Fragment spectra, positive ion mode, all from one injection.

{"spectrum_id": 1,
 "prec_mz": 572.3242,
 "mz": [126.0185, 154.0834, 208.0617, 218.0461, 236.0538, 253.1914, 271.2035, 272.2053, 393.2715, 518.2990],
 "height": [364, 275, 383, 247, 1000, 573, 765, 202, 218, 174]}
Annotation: Likely formula C29H49NO8S ([M+H]+, ion C29H50NO8S+). Estimated probability 0.86. RT 3.8 min.
Assigned peaks: 126.0185 C5H4NO3+ | 271.2035 C19H27O+

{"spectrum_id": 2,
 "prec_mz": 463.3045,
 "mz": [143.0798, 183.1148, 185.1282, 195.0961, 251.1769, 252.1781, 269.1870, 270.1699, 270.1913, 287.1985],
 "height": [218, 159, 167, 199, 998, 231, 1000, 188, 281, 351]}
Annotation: Likely formula C27H42O6 ([M+H]+, ion C27H43O6+). This scan alone may not settle the call. Estimated probability 0.77. RT 3.7 min.
Assigned peaks: 183.1148 C14H15+ | 251.1769 C19H23+ | 269.1870 C19H25O+ | 287.1985 C19H27O2+

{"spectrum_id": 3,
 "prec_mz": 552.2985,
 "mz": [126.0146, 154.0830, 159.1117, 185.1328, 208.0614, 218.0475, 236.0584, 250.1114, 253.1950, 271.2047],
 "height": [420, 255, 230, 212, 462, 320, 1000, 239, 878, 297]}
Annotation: Likely formula C27H47NO7S ([M+Na]+, ion C27H47NNaO7S+). Likely class: Steroids and steroid derivatives. This scan alone may not settle the call. Estimated probability 0.90. RT 4.2 min.
Assigned peaks: 126.0146 C3H5NNaO3+ | 154.0830 C6H13NNaO2+ | 185.1328 C14H17+ | 208.0614 C10H10NO4+ | 236.0584 C8H14NO5S+ | 250.1114 C10H20NO4S+
Chance of each structure for C27H47NO7S [M+Na]+: 0.24 CC(CCC(=O)NC(CO)CS(=O)(=O)O)C1CCC2C3CCC4CC(O)CCC4(C)C3CC(O)C12C | 0.09 CC(CCC(=O)NC(CO)CS(=O)(=O)O)C1CCC2C3C(O)CC4CC(O)CCC4(C)C3CCC12C (in silico) | 0.67 not listed

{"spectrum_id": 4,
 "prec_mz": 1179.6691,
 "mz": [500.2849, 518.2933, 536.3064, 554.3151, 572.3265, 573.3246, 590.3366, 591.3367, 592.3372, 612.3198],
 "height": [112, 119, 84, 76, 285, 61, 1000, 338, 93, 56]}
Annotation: The ion is C58H103N2O18S2+. This ion alone may not settle the call. Much of the strong signal is not assigned to this ion. RT 4.1 min.

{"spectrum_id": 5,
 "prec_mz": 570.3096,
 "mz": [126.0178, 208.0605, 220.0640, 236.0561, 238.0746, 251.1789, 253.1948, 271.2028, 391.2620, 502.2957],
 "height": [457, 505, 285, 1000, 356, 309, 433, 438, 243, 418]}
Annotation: Best ion formula, uncertain: C29H48NO8S+. This scan alone may not settle the call. Estimated probability 0.78. RT 3.9 min.
Assigned peaks: 126.0178 C5H4NO3+ | 208.0605 C10H10NO4+ | 220.0640 C8H14NO4S+ | 238.0746 C8H16NO5S+ | 251.1789 C19H23+ | 253.1948 C19H25+ | 271.2028 C19H27O+ | 391.2620 C27H35O2+

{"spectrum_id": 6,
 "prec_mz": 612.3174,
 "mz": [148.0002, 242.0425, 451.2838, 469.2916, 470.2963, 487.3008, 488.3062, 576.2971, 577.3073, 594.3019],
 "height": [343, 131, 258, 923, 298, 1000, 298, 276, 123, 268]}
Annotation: Likely formula C29H51NO9S ([M+Na]+, ion C29H51NNaO9S+). Likely class: Steroids and steroid derivatives. Estimated probability 0.76. RT 4.1 min.
Assigned peaks: 148.0002 C5H3NNaO3+ | 594.3019 C29H49NNaO8S+ loss of H2O

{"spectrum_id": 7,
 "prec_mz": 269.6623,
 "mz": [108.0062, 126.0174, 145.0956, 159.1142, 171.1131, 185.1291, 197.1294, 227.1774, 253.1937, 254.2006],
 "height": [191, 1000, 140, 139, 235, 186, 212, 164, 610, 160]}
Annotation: No formula scored well. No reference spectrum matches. RT 4.3 min.

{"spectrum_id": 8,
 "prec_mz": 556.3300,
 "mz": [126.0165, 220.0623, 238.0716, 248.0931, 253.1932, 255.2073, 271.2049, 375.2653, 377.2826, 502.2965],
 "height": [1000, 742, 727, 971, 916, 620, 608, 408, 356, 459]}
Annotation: [M+H-H2O]+ of C29H51NO8S; a weak lead is CC(CCC(O)C(C)C(=O)NCCS(=O)(=O)O)C1CCC2C3C(O)CC4CC(O)CCC4(C)C3CC(O)C12C or something close to it. This scan alone may not settle the call. Estimated probability 0.54. RT 4.3 min.
Assigned peaks: 220.0623 C8H14NO4S+ | 238.0716 C11H12NO5+ | 253.1932 C19H25+ | 271.2049 C19H27O+ | 375.2653 C27H35O+ | 377.2826 C27H37O+ | 502.2965 C29H44NO4S+ loss of 3 H2O

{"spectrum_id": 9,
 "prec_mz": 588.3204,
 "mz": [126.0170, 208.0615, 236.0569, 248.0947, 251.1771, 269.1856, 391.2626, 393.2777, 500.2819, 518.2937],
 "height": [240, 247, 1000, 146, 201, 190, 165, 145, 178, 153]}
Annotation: Best ion formula, uncertain: C27H51NNaO9S+. This ion alone may not settle the call. Estimated probability 0.81. RT 4.1 min.

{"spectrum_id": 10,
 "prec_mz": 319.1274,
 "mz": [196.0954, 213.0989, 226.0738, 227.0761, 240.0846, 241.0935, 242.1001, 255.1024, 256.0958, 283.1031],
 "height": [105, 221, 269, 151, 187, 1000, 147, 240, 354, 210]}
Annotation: Likely formula C16H18N2O5 ([M+H]+, ion C16H19N2O5+). Estimated probability 0.89. RT 3.3 min.
Assigned peaks: 196.0954 C10H14NO3+ | 240.0846 C11H14NO5+ loss of C5H5N | 242.1001 C11H16NO5+ loss of C5H3N | 256.0958 C15H14NO3+ loss of CH5NO2
Chance of each structure for C16H18N2O5 [M+H]+: 0.09 C=CC1=C(C)C(O)(C=C2NC(=O)C(CCC(=O)O)=C2C)NC1=O | 0.08 C=CC1=C(C)C(=O)NC1(O)C=C1NC(=O)C(CCC(=O)O)=C1C | 0.05 C=CC1=C(C)C(=O)NC1=CC1(O)NC(=O)C(CCC(=O)O)=C1C | 0.78 not listed

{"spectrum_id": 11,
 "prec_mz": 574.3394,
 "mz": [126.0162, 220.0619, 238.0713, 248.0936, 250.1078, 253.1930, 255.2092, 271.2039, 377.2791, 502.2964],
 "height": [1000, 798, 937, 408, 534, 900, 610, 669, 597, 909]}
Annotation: Likely CC(CCC(O)C(C)C(=O)NCCS(=O)(=O)O)C1CCC2C3C(O)CC4CC(O)CCC4(C)C3CC(O)C12C or a close isomer (C29H51NO8S, [M+H]+). Likely class: Steroids and steroid derivatives. Estimated probability 0.84. RT 3.9 min.
Assigned peaks: 238.0713 C11H12NO5+ | 250.1078 C13H16NO4+ | 253.1930 C19H25+ | 255.2092 C19H27+ | 271.2039 C19H27O+ | 502.2964 C29H44NO4S+ loss of H8O4

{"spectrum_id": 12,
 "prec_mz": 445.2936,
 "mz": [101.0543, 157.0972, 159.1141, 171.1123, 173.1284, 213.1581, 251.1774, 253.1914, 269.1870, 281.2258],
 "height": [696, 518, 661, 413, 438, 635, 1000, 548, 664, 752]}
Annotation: Best ion formula, uncertain: C27H41O5+. This ion alone may not settle the call. Much of the strong signal is not assigned to this ion. RT 4.2 min.

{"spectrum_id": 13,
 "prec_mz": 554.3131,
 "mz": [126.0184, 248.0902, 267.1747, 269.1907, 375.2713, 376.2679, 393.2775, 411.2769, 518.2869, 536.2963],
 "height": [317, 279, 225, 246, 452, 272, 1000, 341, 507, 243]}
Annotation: Best ion formula, uncertain: C29H48NO7S+. Estimated probability 0.60. RT 4.1 min.
Assigned peaks: 126.0184 C5H4NO3+ | 248.0902 C13H14NO4+ | 393.2775 C27H37O2+

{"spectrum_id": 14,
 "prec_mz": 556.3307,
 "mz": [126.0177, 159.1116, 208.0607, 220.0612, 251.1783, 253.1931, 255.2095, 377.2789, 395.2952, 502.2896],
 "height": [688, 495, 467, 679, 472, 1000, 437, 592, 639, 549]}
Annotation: Best ion formula, uncertain: C29H50NO7S+. Likely class: Steroids and steroid derivatives. Estimated probability 0.88. RT 4.2 min.
Assigned peaks: 126.0177 C5H4NO3+ | 208.0607 C10H10NO4+ | 220.0612 C11H10NO4+ | 251.1783 C19H23+ | 253.1931 C19H25+ | 255.2095 C19H27+
Chance of each structure for C29H51NO8S [M+H-H2O]+: 0.14 CC(CCC(O)C(C)C(=O)NCCS(=O)(=O)O)C1CCC2C3C(O)CC4CC(O)CCC4(C)C3CC(O)C12C | 0.86 not listed

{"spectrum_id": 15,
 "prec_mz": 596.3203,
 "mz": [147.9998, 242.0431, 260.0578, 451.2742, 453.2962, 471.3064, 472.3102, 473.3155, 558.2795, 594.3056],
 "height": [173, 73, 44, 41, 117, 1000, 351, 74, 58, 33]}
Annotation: [M+Na]+ of C29H51NO8S; a weak lead is CC(CCC(O)C(C)C(=O)NCCS(=O)(=O)O)C1CCC2C3C(O)CC4CC(O)CCC4(C)C3CC(O)C12C or something close to it. Likely class: Steroids and steroid derivatives. Estimated probability 0.67. RT 3.9 min.
Assigned peaks: 147.9998 C5H3NNaO3+

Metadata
Source given for the study: animalia
MS platform: maXis
Preparation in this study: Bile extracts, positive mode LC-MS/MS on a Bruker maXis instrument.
Method: positive mode LC-MS/MS, maXis
Material: bile
Dataset: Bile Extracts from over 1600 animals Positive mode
